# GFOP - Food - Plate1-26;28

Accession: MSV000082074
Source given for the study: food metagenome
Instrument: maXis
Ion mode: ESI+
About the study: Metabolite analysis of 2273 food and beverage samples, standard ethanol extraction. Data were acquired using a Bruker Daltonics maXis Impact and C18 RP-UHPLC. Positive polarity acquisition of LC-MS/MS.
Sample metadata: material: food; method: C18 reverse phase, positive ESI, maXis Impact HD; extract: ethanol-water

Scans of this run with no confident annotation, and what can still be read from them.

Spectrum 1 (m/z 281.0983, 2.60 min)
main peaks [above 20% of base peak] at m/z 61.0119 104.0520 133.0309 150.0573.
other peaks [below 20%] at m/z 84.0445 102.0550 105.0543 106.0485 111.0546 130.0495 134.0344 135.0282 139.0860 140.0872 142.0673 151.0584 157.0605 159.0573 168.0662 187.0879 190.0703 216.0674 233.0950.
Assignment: [M+H]+ of C10H20N2O3S2; probably H-met-met-oh, CSCCC(N)C(=O)NC(CCSC)C(=O)O or a near isomer. Likely class: Carboxylic acids and derivatives.
Peaks:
233.0950: C9H17N2O3S+ (loss of CH4S)
216.0674: C9H14NO3S+ (loss of CH7NS)
187.0879: C8H15N2OS+ (loss of C2H6O2S)
159.0573: C6H11N2OS+
157.0605: C6H9N2O3+
150.0573: C5H12NO2S+
142.0673: C7H12NS+
139.0860: C7H11N2O+
133.0309: C5H9O2S+
130.0495: C5H8NO3+
111.0546: C5H7N2O+
104.0520: C4H10NS+
61.0119: C2H5S+
Structure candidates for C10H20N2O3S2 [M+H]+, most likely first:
H-met-met-oh, CSCCC(N)C(=O)NC(CCSC)C(=O)O: 0.77
other: 0.23

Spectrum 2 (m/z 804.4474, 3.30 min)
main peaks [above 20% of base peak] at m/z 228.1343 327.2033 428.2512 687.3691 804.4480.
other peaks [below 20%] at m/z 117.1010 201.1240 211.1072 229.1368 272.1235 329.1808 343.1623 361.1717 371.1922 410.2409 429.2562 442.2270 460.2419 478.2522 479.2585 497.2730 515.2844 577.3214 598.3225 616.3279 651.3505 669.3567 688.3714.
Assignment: Ion C34H62N9O13+, likely [M+H]+ of C34H61N9O13; structure open.
Peaks:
804.4480: precursor
228.1343: C10H18N3O3+
211.1072: C10H15N2O3+
201.1240: C9H17N2O3+
117.1010: C5H13N2O+
Structure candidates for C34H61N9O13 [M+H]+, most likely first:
CC(NC(=O)C(NC(=O)C(CO)NC(=O)C(NC(=O)C(NC(=O)C(CCC(N)=O)NC(=O)C(N)C(C)C)C(C)C)C(C)O)C(C)O)C(=O)NC(C(=O)O)C(C)C (in silico): 0.13
other: 0.87

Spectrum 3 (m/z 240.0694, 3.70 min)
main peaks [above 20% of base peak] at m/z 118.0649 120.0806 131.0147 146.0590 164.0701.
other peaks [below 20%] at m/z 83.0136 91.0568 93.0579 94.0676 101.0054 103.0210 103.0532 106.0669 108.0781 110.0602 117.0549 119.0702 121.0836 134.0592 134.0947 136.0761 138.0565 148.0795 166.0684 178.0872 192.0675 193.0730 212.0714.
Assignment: Best ion formula, uncertain: C11H14NO3S+.
Peaks:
212.0714: C10H14NO2S+ (loss of CO)
178.0872: C10H12NO2+ (loss of CH2OS)
166.0684: C9H12NS+ (loss of C2H2O3)
164.0701: C9H10NO2+ (loss of C2H4OS)
146.0590: C9H8NO+ (loss of C2H6O2S)
136.0761: C8H10NO+
134.0947: C9H12N+
134.0592: C8H8NO+
131.0147: C5H7O2S+
120.0806: C8H10N+
118.0649: C8H8N+
117.0549: C5H9O3+
110.0602: C6H8NO+
103.0532: C8H7+
103.0210: C4H7OS+
101.0054: C4H5OS+
83.0136: C4H3O2+
Structure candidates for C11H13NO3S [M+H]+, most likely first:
CSCCC1C(=O)OCc2ccc(C=O)n21: 0.10
other: 0.90

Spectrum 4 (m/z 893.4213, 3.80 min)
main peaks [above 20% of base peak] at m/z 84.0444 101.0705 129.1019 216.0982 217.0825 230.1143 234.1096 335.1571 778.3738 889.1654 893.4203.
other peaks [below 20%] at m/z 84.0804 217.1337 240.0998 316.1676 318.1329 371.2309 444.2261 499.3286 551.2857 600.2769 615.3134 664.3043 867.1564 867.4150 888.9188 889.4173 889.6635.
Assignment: Best ion formula, uncertain: C50H58N6NaO8+. Another ion of the same compound would help confirm this.
Peaks:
893.4203: precursor
217.1337: C13H17N2O+
129.1019: C6H13N2O+
101.0705: C4H9N2O+
84.0804: C5H10N+
84.0444: C4H6NO+

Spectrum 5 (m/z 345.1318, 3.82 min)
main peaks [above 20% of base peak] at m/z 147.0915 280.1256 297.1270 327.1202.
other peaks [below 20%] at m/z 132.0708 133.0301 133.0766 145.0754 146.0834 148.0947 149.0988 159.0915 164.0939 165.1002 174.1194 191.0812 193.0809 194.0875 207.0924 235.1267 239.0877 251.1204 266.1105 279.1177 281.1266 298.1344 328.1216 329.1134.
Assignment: Best ion formula, uncertain: C19H21O6+. This scan alone may not settle the call. Much of the strong signal is not assigned to this ion.

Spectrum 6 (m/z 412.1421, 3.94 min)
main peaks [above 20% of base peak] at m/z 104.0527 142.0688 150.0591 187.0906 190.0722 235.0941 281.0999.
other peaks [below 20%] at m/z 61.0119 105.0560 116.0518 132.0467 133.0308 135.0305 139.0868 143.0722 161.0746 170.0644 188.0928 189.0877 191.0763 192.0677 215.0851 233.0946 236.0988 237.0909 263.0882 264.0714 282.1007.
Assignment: [M+H]+ of C15H29N3O4S3; probably Met-Met-Met, CSCCC(N)C(=O)NC(CCSC)C(=O)NC(CCSC)C(=O)O or a near isomer.
Peaks:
281.0999: C10H21N2O3S2+
263.0882: C10H19N2O2S2+
235.0941: C9H19N2OS2+
233.0946: C9H17N2O3S+
190.0722: C8H16NS2+
187.0906: C8H15N2OS+
170.0644: C8H12NOS+
150.0591: C5H12NO2S+
142.0688: C7H12NS+
139.0868: C7H11N2O+
133.0308: C5H9O2S+
104.0527: C4H10NS+
61.0119: C2H5S+
Structure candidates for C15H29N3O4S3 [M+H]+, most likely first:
Met-Met-Met, CSCCC(N)C(=O)NC(CCSC)C(=O)NC(CCSC)C(=O)O: 0.77
other: 0.23

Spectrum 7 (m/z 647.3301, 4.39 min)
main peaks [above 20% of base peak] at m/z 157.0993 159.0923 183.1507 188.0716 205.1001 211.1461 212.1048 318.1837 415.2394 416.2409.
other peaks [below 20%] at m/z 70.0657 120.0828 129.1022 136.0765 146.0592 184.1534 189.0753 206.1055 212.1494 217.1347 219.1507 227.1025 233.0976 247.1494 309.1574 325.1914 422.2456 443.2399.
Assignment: Ion C31H47N6O7S+, likely [M+H]+ of C31H46N6O7S; structure open. This scan alone may not settle the call.
Peaks:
183.1507: C10H19N2O+
159.0923: C10H11N2+
157.0993: C12H13+
146.0592: C9H8NO+
136.0765: C8H10NO+
129.1022: C6H13N2O+
120.0828: C5H14NS+
70.0657: C4H8N+

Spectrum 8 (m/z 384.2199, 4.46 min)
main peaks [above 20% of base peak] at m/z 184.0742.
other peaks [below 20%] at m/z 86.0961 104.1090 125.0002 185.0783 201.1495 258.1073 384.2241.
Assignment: Tentatively the lipid LPC 8:0 (C16H34NO7P, [M+H]+).
Peaks:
201.1495: C11H21O3+
125.0002: C2H6O4P+
86.0961: C5H12N+

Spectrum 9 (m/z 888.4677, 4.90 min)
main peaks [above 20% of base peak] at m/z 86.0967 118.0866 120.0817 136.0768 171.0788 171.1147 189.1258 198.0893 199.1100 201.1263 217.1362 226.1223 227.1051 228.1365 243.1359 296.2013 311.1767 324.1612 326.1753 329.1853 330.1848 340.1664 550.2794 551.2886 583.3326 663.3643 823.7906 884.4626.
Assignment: Best ion formula, uncertain: C45H67KN7O9+. Another ion of the same compound would help confirm this.
Peaks:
217.1362: C13H22K+
201.1263: C14H17O+
189.1258: C13H17O+
171.1147: C13H15+
136.0768: C8H10NO+
120.0817: C8H10N+
118.0866: C5H12NO2+
86.0967: C5H12N+

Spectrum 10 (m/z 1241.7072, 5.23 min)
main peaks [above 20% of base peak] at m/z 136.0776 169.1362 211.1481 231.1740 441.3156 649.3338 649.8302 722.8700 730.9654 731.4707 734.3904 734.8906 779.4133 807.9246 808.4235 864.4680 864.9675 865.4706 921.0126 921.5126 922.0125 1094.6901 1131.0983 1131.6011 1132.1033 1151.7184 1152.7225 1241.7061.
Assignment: Best ion formula, uncertain: C66H94N10NaO12+. Another ion of the same compound would help confirm this.

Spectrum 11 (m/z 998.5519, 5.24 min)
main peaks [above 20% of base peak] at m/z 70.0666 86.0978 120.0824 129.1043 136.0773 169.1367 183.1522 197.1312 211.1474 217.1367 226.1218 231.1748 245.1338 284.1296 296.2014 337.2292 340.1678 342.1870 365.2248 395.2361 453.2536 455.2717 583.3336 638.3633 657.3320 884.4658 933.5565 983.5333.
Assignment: Best ion formula, uncertain: C51H72N11O10+.
Peaks:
231.1748: C16H23O+
226.1218: C15H16NO+
211.1474: C16H19+
197.1312: C15H17+
136.0773: C8H10NO+
120.0824: C8H10N+
86.0978: C5H12N+
70.0666: C4H8N+
Structure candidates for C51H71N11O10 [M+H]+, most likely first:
Anacyclamide C8, CCC(C)C1NC(=O)C(C(C)C)NC(=O)C2CCCN2C(=O)C(Cc2ccccc2)NC(=O)C(CC(C)C)NC(=O)C(Cc2ccc(O)cc2)NC(=O)C(Cc2cnc[nH]2)NC(=O)C(CCC(N)=O)NC1=O: 0.15
other: 0.85

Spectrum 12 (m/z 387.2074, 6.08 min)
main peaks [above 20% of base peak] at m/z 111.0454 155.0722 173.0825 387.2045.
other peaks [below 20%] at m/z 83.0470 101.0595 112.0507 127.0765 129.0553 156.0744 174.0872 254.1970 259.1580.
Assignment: [M+H]+ of C19H30O8; best candidate, uncertain: CC1(C)COC(=O)CCCCC(=O)OCCOC(=O)CCCCC(=O)OC1. Likely class: Carboxylic acids and derivatives.
Peaks:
387.2045: precursor
173.0825: C8H13O4+
129.0553: C6H9O3+
127.0765: C7H11O2+
111.0454: C6H7O2+
101.0595: C5H9O2+
Structure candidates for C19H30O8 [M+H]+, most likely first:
CC1(C)COC(=O)CCCCC(=O)OCCOC(=O)CCCCC(=O)OC1: 0.67
other: 0.33

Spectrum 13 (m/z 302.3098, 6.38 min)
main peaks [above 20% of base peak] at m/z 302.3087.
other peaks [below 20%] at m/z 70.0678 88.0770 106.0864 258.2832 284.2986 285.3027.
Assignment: The ion is C18H40NO2+.

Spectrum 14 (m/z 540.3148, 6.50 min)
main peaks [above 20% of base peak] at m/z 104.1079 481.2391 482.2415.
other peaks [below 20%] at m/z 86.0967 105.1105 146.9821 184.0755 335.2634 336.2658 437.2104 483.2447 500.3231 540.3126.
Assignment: The ion is C26H48NNaO7P+.

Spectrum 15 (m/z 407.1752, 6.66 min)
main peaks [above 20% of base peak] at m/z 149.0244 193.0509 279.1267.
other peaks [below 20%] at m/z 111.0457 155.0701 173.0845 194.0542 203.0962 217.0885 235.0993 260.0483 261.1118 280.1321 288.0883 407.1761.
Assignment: Ion C21H27O8+, likely [M+H]+ of C21H26O8; structure open. Likely class: Carboxylic acids and derivatives.
Peaks:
261.1118: C15H17O4+
193.0509: C10H9O4+
155.0701: C8H11O3+
149.0244: C8H5O3+
111.0457: C6H7O2+
Structure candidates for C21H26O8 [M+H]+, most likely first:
CC1(C)COC(=O)CCCCC(=O)OCCOC(=O)c2ccccc2C(=O)OC1: 0.15
CC1(C)COC(=O)CCCCC(=O)OCCOC(=O)c2ccc(cc2)C(=O)OC1 (in silico): 0.05
other: 0.80

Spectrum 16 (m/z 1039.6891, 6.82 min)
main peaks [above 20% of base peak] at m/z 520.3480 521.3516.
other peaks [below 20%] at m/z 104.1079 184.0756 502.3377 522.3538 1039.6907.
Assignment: Best ion formula, uncertain: C52H101N2O14P2+. Much of the strong signal is not assigned to this ion.

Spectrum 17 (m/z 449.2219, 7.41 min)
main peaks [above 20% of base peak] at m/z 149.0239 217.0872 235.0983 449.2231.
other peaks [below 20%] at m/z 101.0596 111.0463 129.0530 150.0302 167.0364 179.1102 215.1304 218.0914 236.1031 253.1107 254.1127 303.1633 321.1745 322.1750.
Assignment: Best ion formula, uncertain: C24H33O8+.
Peaks:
235.0983: C13H15O4+
217.0872: C13H13O3+
149.0239: C8H5O3+
101.0596: C5H9O2+

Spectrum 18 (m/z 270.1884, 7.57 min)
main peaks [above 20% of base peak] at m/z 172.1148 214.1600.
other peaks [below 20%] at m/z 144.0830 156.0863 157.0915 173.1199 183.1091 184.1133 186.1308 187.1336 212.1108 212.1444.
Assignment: Ion C18H24NO+, likely [M+H]+ of C18H23NO; structure open. This scan alone may not settle the call.
Peaks:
214.1600: C15H20N+ (loss of C3H4O)
212.1444: C15H18N+ (loss of C3H6O)
184.1133: C13H14N+ (loss of C5H10O)

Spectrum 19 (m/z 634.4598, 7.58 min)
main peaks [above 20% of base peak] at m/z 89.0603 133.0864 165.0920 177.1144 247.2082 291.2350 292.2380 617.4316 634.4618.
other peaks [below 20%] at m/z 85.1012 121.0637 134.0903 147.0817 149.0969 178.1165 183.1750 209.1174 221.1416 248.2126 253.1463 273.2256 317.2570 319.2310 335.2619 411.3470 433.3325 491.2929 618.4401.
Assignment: The ion is C33H64NO10+. Likely class: Phenol ethers.
Peaks:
617.4316: C33H61O10+ (loss of NH3)
411.3470: C25H47O4+
209.1174: C12H17O3+
183.1750: C12H23O+
165.0920: C10H13O2+
149.0969: C10H13O+
147.0817: C10H11O+
133.0864: C6H13O3+
121.0637: C8H9O+
89.0603: C4H9O2+
85.1012: C6H13+
